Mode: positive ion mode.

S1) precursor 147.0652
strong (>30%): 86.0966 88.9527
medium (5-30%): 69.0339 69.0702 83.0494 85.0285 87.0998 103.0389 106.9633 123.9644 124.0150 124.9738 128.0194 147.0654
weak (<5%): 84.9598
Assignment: Fragments with one fitting formula: 103.0389 C4H7O3+, 85.0285 C4H5O2+, 83.0494 C5H7O+, 69.0702 C5H9+, 69.0339 C4H5O+. RT 0.8 min.

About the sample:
Source given for the study: environmental samples
Acquired on: Q Exactive
Preparation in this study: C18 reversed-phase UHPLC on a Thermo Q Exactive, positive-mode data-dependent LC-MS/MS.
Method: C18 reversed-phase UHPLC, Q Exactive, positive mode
Study: EMP 500 Metabolomics
